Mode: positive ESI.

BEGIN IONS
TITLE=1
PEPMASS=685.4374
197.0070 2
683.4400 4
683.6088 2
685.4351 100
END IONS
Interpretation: Ion formula C42H63NaO4P+; adduct and structure open. Another ion of the same compound would help confirm this. RT = 8.7 min

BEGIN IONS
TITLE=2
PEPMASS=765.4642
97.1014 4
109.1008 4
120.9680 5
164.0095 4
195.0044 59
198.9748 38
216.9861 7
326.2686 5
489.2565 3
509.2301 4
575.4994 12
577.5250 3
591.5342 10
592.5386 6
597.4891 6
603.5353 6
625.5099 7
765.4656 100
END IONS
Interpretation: Small ions: 109.1008 C8H13+, 97.1014 C7H13+. No confident formula. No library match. RT = 7.1 min

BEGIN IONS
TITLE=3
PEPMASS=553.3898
209.9486 4
263.1998 11 C15H28NaO2+
313.1820 100 C15H30NaO3S+
314.1866 21
315.1775 8
550.4901 5
550.6306 8
551.3553 7
551.6316 10
553.3907 40 C30H58NaO5S+ precursor
END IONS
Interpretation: Ion formula probably C30H58NaO5S+. RT = 7.6 min.
Structure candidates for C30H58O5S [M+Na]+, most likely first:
37% Didodecyl 3,3'-sulphinylbispropionate, CCCCCCCCCCCCOC(=O)CC[S+]([O-])CCC(=O)OCCCCCCCCCCCC
63% something else

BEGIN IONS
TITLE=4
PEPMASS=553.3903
263.1990 7 C15H28NaO2+
312.1733 2
313.1818 100 C15H30NaO3S+
314.1850 20
315.1793 5
550.6298 2
553.3898 48 C30H58NaO5S+ precursor
END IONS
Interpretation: C30H58NaO5S+; most likely C30H58O5S as [M+Na]+. No structure assigned. RT = 7.5 min.
Structure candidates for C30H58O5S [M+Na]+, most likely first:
37% Didodecyl 3,3'-sulphinylbispropionate, CCCCCCCCCCCCOC(=O)CC[S+]([O-])CCC(=O)OCCCCCCCCCCCC
63% something else

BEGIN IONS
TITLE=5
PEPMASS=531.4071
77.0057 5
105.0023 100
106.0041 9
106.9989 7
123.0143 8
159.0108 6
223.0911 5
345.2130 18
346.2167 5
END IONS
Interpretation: Ion formula C30H59O5S+; adduct and structure open. A better scan would help confirm this. RT = 7.6 min

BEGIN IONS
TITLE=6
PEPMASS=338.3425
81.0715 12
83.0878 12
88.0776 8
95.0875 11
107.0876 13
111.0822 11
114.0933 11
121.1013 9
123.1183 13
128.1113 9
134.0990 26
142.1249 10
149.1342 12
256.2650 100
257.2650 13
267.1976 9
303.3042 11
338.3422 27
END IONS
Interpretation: C22H44NO+; most likely C22H43NO as [M+H]+. No structure assigned. RT = 6.8 min

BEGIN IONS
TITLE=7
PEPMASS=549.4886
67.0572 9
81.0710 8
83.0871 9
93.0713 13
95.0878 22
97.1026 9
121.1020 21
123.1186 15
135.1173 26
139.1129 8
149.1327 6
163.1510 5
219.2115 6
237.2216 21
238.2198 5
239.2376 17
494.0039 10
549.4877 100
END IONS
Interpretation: Small ions: 149.1327 C11H17+, 139.1129 C9H15O+, 135.1173 C10H15+, 121.1020 C9H13+. No confident formula. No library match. RT = 6.5 min

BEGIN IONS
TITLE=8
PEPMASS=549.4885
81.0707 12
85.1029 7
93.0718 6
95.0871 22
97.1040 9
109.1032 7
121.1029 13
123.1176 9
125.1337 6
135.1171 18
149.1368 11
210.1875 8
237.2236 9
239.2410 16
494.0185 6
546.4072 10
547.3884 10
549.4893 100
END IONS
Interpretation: Small ions: 135.1171 C10H15+, 125.1337 C9H17+, 123.1176 C9H15+, 81.0707 C6H9+. No confident formula. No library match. RT = 7.0 min

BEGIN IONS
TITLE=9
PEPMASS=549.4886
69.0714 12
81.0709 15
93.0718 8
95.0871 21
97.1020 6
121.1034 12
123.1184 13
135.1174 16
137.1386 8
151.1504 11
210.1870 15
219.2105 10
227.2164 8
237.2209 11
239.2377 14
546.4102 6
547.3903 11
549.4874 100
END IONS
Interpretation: Ion formula C35H65O4+; adduct and structure open. RT = 7.1 min

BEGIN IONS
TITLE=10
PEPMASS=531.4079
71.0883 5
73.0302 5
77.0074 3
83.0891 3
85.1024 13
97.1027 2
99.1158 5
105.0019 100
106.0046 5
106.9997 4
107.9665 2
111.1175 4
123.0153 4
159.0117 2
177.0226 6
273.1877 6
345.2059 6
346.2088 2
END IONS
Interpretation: Ion formula C30H59O5S+; adduct and structure open. A better scan would help confirm this. RT = 7.6 min

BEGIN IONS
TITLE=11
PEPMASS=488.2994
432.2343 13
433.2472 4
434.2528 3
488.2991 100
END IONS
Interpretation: Ion formula probably C26H43NNaO6+. A better scan would help confirm this. RT = 6.0 min

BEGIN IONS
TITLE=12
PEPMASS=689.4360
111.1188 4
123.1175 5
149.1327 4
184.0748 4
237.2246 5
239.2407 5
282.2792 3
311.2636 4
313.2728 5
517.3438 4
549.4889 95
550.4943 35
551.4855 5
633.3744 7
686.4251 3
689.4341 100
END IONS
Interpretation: Ion formula probably C34H57N8O7+. This spectrum alone may not be enough to confirm it. Much of the strong signal is not assigned to this ion. RT = 6.4 min

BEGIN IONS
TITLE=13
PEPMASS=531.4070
73.0304 23
77.0068 11 C2H5OS+
105.0011 100 C3H5O2S+
END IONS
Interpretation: Tentatively Didodecyl 3,3'-sulphinylbispropionate, CCCCCCCCCCCCOC(=O)CC[S+]([O-])CCC(=O)OCCCCCCCCCCCC or a related isomer (C30H58O5S, [M+H]+). RT = 7.6 min.
Structure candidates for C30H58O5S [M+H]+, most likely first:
55% Didodecyl 3,3'-sulphinylbispropionate, CCCCCCCCCCCCOC(=O)CC[S+]([O-])CCC(=O)OCCCCCCCCCCCC
45% something else

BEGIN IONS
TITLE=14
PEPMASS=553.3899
263.1985 7 C15H28NaO2+
313.1811 100 C15H30NaO3S+
314.1844 25
315.1801 10
550.4907 6
550.6318 8
551.3644 3
551.6333 6
553.3902 62 C30H58NaO5S+ precursor
END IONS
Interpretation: C30H58NaO5S+; most likely C30H58O5S as [M+Na]+. No structure assigned. RT = 7.6 min.
Structure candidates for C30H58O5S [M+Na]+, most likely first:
37% Didodecyl 3,3'-sulphinylbispropionate, CCCCCCCCCCCCOC(=O)CC[S+]([O-])CCC(=O)OCCCCCCCCCCCC
63% something else

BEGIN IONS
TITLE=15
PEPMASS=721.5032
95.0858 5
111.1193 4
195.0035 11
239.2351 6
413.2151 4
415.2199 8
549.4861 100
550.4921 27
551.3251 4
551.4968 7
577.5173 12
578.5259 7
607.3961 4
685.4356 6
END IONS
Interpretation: Ion formula C38H74O10P+; adduct and structure open. Another ion of the same compound would help confirm this. RT = 7.9 min

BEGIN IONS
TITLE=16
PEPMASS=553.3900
263.1968 6
312.1671 3
313.1816 100 C15H30NaO3S+
314.1858 17
315.1791 4
550.4924 2
550.6295 4
551.6329 3
553.3901 47 C30H58NaO5S+ precursor
END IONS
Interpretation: C30H58NaO5S+; most likely C30H58O5S as [M+Na]+. No structure assigned. RT = 7.6 min.
Structure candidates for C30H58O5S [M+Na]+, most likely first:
37% Didodecyl 3,3'-sulphinylbispropionate, CCCCCCCCCCCCOC(=O)CC[S+]([O-])CCC(=O)OCCCCCCCCCCCC
63% something else

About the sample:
Instrument: impact HD
Study design: An Akkermansia muciniphila biosynthetic gene cluster cloned in a vector (pCap05) was expressed in E. coli BL21. Extracts of BL21 cultures carrying the vector are compared with other cultures, the native Akkermansia, and media blanks to find the cluster's products.
This injection: run type: blank
Project: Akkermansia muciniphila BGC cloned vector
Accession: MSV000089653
